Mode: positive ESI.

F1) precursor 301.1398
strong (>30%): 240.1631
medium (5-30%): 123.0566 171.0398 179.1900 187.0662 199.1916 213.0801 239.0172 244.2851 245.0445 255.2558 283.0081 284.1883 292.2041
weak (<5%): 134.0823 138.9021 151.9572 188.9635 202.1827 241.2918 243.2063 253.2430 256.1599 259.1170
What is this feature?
Ion formula C16H22NaO4+; adduct and structure open. A better scan would help confirm this. Eluted at 1310 s.

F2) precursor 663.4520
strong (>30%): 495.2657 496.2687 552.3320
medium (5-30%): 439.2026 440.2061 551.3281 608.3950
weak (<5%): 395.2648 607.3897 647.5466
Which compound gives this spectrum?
Likely Tris(2,4-di-tert-butylphenyl)phosphate, CC(C)(C)c1ccc(OP(=O)(Oc2ccc(C(C)(C)C)cc2C(C)(C)C)Oc2ccc(C(C)(C)C)cc2C(C)(C)C)c(C(C)(C)C)c1 (C42H63O4P, [M+H]+). Eluted at 1310 s.

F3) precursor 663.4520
strong (>30%): 608.3981 [C38H57O4P+•]
medium (5-30%): 551.3666 552.3396 607.6252 629.5071
weak (<5%): 646.5765 647.4958
Annotation?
Tentative composition C42H64O4P+. Eluted at 1310 s.

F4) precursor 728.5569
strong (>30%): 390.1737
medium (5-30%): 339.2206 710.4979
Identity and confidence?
Tentative composition C41H79NO7P+. Eluted at 1313 s.

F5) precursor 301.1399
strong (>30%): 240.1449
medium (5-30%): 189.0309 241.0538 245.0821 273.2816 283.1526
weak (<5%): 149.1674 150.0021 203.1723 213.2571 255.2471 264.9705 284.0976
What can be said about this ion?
Ion formula C16H22NaO4+; adduct and structure open. A better scan would help confirm this. Eluted at 1321 s.

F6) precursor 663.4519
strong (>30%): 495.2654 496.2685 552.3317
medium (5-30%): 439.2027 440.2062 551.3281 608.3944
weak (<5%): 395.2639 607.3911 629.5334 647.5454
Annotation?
Likely Tris(2,4-di-tert-butylphenyl)phosphate, CC(C)(C)c1ccc(OP(=O)(Oc2ccc(C(C)(C)C)cc2C(C)(C)C)Oc2ccc(C(C)(C)C)cc2C(C)(C)C)c(C(C)(C)C)c1 (C42H63O4P, [M+H]+). Eluted at 1321 s.

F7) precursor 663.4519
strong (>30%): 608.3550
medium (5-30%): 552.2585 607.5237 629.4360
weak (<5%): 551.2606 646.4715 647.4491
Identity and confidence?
Ion formula C42H64O4P+; adduct and structure open. A better scan would help confirm this. Some main peaks are unassigned, so the spectrum may be mixed. Eluted at 1321 s.

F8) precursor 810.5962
strong (>30%): 146.9816 [C2H5NaO4P+] 605.5502 [C39H73O4+] 627.5316
medium (5-30%): 467.2528 [C23H41NaO6P+] 751.5240 [C41H77NaO8P+ loss of C3H9N] 810.5978 [C44H86NNaO8P+ (precursor)]
weak (<5%): 265.2523
Best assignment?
Tentative composition C44H86NNaO8P+. A better scan would help confirm this. Eluted at 1326 s.

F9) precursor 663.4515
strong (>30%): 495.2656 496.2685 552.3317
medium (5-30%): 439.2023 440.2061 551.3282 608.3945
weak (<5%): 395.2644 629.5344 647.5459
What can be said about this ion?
Likely Tris(2,4-di-tert-butylphenyl)phosphate, CC(C)(C)c1ccc(OP(=O)(Oc2ccc(C(C)(C)C)cc2C(C)(C)C)Oc2ccc(C(C)(C)C)cc2C(C)(C)C)c(C(C)(C)C)c1 (C42H63O4P, [M+H]+). Eluted at 1334 s.

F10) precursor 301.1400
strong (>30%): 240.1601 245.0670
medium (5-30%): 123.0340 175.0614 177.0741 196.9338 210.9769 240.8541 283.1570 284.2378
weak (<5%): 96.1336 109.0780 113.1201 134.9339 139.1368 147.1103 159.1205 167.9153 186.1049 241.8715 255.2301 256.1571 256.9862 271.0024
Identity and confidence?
Ion formula C16H22NaO4+; adduct and structure open. This ion alone may not settle the call. Eluted at 1340 s.

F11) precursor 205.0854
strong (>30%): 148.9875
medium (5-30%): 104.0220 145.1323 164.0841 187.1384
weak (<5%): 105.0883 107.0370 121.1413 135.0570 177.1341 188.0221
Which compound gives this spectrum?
Tentative composition C12H13O3+. A better scan would help confirm this. Some main peaks are unassigned, so the spectrum may be mixed. Eluted at 1342 s.

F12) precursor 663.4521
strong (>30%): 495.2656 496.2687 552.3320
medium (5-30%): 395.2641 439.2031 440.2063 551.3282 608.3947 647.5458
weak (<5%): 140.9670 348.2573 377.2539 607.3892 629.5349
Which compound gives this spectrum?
Likely Tris(2,4-di-tert-butylphenyl)phosphate, CC(C)(C)c1ccc(OP(=O)(Oc2ccc(C(C)(C)C)cc2C(C)(C)C)Oc2ccc(C(C)(C)C)cc2C(C)(C)C)c(C(C)(C)C)c1 (C42H63O4P, [M+H]+). Eluted at 1344 s.

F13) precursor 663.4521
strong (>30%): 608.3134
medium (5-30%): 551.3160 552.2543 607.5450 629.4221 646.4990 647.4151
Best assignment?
Ion formula C42H64O4P+; adduct and structure open. A better scan would help confirm this. Some main peaks are unassigned, so the spectrum may be mixed. Eluted at 1344 s.

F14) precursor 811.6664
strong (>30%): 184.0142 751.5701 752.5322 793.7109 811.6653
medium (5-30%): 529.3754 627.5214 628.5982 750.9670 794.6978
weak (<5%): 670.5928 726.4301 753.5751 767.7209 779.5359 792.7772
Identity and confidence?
Tentative composition C47H92N2O6P+. A better scan would help confirm this. Some main peaks are unassigned, so the spectrum may be mixed. Eluted at 1348 s.

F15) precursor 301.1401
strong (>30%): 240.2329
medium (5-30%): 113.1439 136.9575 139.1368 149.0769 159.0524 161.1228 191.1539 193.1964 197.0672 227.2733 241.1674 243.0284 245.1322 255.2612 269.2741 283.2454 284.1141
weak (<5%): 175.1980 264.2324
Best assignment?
Ion formula C16H22NaO4+; adduct and structure open. This ion alone may not settle the call. Eluted at 1349 s.

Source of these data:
Organism: Homo sapiens
Acquired on: LTQ Velos ETD
Clinical group: undiagnosed disease patient or relative
Material: cerebrospinal fluid
Method: LC-MS/MS lipidomics, positive mode
Data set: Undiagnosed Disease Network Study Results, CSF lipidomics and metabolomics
